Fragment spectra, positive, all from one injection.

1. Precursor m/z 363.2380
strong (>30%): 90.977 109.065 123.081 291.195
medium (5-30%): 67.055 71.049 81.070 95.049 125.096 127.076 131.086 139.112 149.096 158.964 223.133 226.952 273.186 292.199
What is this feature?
Best ion formula, uncertain: C18H35O7+. Another ion of the same compound would help confirm this. Retention time: 3.1 min.
Peaks: 67.055 C5H7+; 71.049 C4H7O+; 81.070 C6H9+; 95.049 C6H7O+; 109.065 C7H9O+; 123.081 C8H11O+; 125.096 C8H13O+; 127.076 C7H11O2+; 131.086 C10H11+; 139.112 C9H15O+; 149.096 C10H13O+; 273.186 C18H25O2+ loss of H10O5; 291.195 C18H27O3+ loss of H8O4

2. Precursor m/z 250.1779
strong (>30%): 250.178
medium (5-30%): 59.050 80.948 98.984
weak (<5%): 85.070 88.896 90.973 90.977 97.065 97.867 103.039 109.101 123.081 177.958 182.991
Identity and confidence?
Ion formula C13H25NNaO2+; adduct and structure open. Another ion of the same compound would help confirm this. Retention time: 3.7 min.

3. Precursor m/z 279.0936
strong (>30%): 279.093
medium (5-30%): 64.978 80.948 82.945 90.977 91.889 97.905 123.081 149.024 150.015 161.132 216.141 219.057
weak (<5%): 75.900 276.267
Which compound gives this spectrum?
Best ion formula, uncertain: C18H16OP+. The call may need more than this one scan. Much of the strong signal is not assigned to this ion. Retention time: 3.7 min.

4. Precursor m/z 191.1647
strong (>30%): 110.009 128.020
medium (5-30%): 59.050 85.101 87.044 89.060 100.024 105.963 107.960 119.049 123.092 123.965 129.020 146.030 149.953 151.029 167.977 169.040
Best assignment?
C10H23O3+; most likely C10H22O3 as [M+H]+. No structure assigned. Much of the strong signal is not assigned to this ion. Retention time: 3.9 min.

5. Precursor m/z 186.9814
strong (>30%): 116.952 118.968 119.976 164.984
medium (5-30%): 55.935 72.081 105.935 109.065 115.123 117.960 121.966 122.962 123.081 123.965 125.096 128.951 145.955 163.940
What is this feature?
Reads as inorganic or metal-containing ion. Retention time: 4.0 min.

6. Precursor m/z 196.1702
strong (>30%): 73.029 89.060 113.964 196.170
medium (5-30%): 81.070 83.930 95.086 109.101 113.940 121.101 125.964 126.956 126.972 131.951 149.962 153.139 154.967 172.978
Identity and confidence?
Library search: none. No confident formula. Small ions: 153.139 C9H17N2+, 121.101 C9H13+, 109.101 C8H13+, 95.086 C7H11+, 81.070 C6H9+. Retention time: 4.1 min.

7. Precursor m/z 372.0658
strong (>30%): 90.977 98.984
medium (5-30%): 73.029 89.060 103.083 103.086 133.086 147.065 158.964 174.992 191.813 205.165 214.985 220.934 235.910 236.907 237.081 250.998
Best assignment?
Reads as inorganic or metal-containing ion. Retention time: 4.2 min.

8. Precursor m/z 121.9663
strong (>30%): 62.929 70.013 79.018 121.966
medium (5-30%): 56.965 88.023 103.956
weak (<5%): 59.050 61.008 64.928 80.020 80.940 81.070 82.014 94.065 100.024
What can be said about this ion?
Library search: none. No confident formula. Mass differences fit H2O to 103.956. Retention time: 4.2 min.

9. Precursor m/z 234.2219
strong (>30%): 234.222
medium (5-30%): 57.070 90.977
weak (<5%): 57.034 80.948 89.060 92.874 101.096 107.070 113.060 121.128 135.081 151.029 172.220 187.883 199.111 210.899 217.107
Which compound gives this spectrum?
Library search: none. No confident formula. Small ions: 57.070 C4H9+. Retention time: 4.4 min.

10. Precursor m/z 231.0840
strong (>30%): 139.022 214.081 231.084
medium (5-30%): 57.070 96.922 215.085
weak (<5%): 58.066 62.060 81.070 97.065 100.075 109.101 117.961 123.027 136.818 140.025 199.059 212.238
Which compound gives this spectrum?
C14H15OS+; most likely C14H14OS as [M+H]+. No structure assigned. Retention time: 4.4 min.
Peaks: 57.070 C4H9+; 81.070 C6H9+; 97.065 C6H9O+; 123.027 C7H7S+; 139.022 C7H7OS+ loss of C7H8; 199.059 C13H11S+ loss of CH4O; 214.081 C14H14S+•; 231.084 precursor
Ranked candidates for C14H14OS [M+H]+: 1-methyl-4-(4-methylphenyl)sulfinylbenzene, Cc1ccc(S(=O)c2ccc(C)cc2)cc1, p=0.48; something else, p=0.52

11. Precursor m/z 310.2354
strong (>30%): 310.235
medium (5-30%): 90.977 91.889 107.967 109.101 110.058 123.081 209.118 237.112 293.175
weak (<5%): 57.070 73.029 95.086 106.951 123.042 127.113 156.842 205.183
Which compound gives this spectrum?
Ion formula C16H33NNaO3+; adduct and structure open. Another ion of the same compound would help confirm this. Retention time: 4.5 min.

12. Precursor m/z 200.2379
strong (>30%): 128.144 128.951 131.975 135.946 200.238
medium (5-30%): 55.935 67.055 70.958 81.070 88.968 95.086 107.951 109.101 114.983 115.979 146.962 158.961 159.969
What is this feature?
Best ion formula, uncertain: C13H30N+. Much of the strong signal is not assigned to this ion. Retention time: 4.5 min.

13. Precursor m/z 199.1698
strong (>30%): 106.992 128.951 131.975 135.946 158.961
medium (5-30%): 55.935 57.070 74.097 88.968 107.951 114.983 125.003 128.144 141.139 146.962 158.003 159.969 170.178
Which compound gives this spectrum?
C12H23O2+; most likely C12H22O2 as [M+H]+. No structure assigned. Much of the strong signal is not assigned to this ion. Retention time: 4.5 min.

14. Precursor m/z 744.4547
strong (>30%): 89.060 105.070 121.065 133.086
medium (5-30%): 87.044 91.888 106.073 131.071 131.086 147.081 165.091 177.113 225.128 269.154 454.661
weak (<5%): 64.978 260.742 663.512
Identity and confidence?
C38H66NO13+; most likely C38H62O13 as [M+NH4]+. No structure assigned. Retention time: 4.7 min.
Peaks: 87.044 C4H7O2+; 89.060 C4H9O2+; 105.070 C8H9+; 121.065 C8H9O+; 131.071 C6H11O3+; 131.086 C10H11+; 133.086 C6H13O3+; 147.081 C10H11O+; 165.091 C10H13O2+; 177.113 C8H17O4+; 225.128 C16H17O+; 269.154 C18H21O2+

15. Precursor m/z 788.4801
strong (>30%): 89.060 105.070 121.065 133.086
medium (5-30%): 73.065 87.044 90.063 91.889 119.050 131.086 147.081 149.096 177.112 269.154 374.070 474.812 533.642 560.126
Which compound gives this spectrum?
C40H70NO14+; most likely C40H66O14 as [M+NH4]+. No structure assigned. Retention time: 4.7 min.
Peaks: 73.065 C4H9O+; 87.044 C4H7O2+; 89.060 C4H9O2+; 105.070 C8H9+; 119.050 C8H7O+; 121.065 C8H9O+; 131.086 C10H11+; 133.086 C6H13O3+; 147.081 C10H11O+; 149.096 C10H13O+; 177.112 C8H17O4+; 269.154 C18H21O2+

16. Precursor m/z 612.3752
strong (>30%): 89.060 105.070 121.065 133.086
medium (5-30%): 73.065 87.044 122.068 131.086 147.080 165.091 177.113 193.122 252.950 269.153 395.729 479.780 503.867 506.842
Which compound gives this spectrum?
C32H54NO10+; most likely C32H50O10 as [M+NH4]+. No structure assigned. Retention time: 4.8 min.
Peaks: 73.065 C4H9O+; 87.044 C4H7O2+; 89.060 C4H9O2+; 105.070 C8H9+; 121.065 C8H9O+; 131.086 C10H11+; 133.086 C6H13O3+; 147.080 C10H11O+; 165.091 C10H13O2+; 177.113 C8H17O4+; 193.122 C12H17O2+; 269.153 C18H21O2+
Ranked candidates for C32H50O10 [M+NH4]+: CC(c1ccccc1)c1ccc(OCCOCCOCCOCCOCCOCCOCCOCCOCCO)cc1 (in silico), p=0.09; OCCOCCOCCOCCOCCOCCOCCOCCOCCOc1ccccc1CCc1ccccc1 (in silico), p=0.03; something else, p=0.88

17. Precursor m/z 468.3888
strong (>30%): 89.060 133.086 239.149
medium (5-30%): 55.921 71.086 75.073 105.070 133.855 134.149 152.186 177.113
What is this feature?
[M+NH4]+ of C24H50O7; a weak lead is Hexaethylene glycol monododecyl ether, CCCCCCCCCCCCOCCOCCOCCOCCOCCOCCO or something close to it. Retention time: 4.9 min.
Peaks: 71.086 C5H11+; 105.070 C8H9+; 239.149 C10H23O6+
Ranked candidates for C24H50O7 [M+NH4]+: OCCCCCCCCCCCCCCOCCOCCOCCOCCOCCO (in silico), p=0.08; CCCCCCCCCCCCC(O)COCCOCCOCCOCCOCCO, p=0.06; Hexaethylene glycol monododecyl ether, CCCCCCCCCCCCOCCOCCOCCOCCOCCOCCO, p=0.04; something else, p=0.82

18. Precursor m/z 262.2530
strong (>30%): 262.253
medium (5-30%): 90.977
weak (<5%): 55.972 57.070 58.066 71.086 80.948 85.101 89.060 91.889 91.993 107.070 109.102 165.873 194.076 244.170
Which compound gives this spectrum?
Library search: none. No confident formula. Small ions: 109.102 C8H13+, 85.101 C6H13+, 71.086 C5H11+, 58.066 C3H8N+, 57.070 C4H9+. Retention time: 4.9 min.

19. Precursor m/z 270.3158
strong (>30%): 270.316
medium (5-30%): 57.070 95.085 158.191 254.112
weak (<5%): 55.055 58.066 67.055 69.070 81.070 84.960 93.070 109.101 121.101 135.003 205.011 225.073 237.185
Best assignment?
Ion formula C18H40N+; adduct and structure open. Retention time: 5.1 min.

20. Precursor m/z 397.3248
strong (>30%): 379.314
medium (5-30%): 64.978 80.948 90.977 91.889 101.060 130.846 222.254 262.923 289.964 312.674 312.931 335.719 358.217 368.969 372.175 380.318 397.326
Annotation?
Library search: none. Formula candidates: C23H45N2OS+ (score 0.09, explains 16%). Mass differences fit H2O to 379.314. Small ions: 101.060 C5H9O2+. Retention time: 5.1 min.

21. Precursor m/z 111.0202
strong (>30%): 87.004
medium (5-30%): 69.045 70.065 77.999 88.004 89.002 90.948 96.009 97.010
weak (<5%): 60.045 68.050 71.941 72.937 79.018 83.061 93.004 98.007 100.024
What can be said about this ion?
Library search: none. No confident formula. Retention time: 5.1 min.

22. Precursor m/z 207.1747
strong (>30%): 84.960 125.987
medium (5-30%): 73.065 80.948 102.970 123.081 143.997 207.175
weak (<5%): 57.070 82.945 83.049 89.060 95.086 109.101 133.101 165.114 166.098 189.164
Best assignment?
Best ion formula, uncertain: C14H23O+. Another ion of the same compound would help confirm this. Much of the strong signal is not assigned to this ion. Retention time: 5.2 min.

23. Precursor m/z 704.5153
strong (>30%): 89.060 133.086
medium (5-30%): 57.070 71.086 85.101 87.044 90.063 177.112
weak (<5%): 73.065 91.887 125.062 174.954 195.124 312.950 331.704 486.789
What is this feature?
[M+NH4]+ of C34H70O13; a weak lead is CCCCCCCCCCOCCOCCOCCOCCOCCOCCOCCOCCOCCOCCOCCOCCO or something close to it. Class: Organooxygen compounds. Retention time: 5.3 min.
Peaks: 57.070 C4H9+; 71.086 C5H11+; 73.065 C4H9O+; 85.101 C6H13+; 87.044 C4H7O2+; 89.060 C4H9O2+; 133.086 C6H13O3+; 177.112 C8H17O4+
Ranked candidates for C34H70O13 [M+NH4]+: CCCCCCCCCCOCCOCCOCCOCCOCCOCCOCCOCCOCCOCCOCCOCCO, p=0.57; something else, p=0.43

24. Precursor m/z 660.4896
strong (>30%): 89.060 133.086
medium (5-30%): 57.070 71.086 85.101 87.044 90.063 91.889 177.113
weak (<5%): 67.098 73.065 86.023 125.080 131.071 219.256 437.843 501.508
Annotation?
[M+NH4]+ of C32H66O12; a weak lead is CCCCCCCCCCOCCOCCOCCOCCOCCOCCOCCOCCOCCOCCOCCO or something close to it. Class: Organooxygen compounds. Retention time: 5.3 min.
Peaks: 57.070 C4H9+; 71.086 C5H11+; 73.065 C4H9O+; 85.101 C6H13+; 87.044 C4H7O2+; 89.060 C4H9O2+; 131.071 C6H11O3+; 133.086 C6H13O3+; 177.113 C8H17O4+
Ranked candidates for C32H66O12 [M+NH4]+: CCCCCCCCCCOCCOCCOCCOCCOCCOCCOCCOCCOCCOCCOCCO, p=0.60; something else, p=0.40

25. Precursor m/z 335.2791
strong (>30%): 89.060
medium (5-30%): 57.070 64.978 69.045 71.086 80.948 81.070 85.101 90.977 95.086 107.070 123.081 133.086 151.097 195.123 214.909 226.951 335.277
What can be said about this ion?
[M+H]+ of C18H38O5; a weak lead is 2-[2-[2-(2-decoxyethoxy)ethoxy]ethoxy]ethanol, CCCCCCCCCCOCCOCCOCCOCCO or something close to it. Class: Organooxygen compounds. Retention time: 5.4 min.
Peaks: 57.070 C4H9+; 71.086 C5H11+; 81.070 C6H9+; 85.101 C6H13+; 95.086 C7H11+; 107.070 C4H11O3+; 123.081 C8H11O+; 151.097 C6H15O4+; 195.123 C8H19O5+; 335.277 precursor
Ranked candidates for C18H38O5 [M+H]+: 2-[2-[2-(2-decoxyethoxy)ethoxy]ethoxy]ethanol, CCCCCCCCCCOCCOCCOCCOCCO, p=0.53; something else, p=0.47

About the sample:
Acquired on: Q Exactive
Study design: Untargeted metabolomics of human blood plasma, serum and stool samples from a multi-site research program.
Sample: run type: blank
Project: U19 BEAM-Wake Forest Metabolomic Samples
Keywords: Serum, Plasma, Fecal
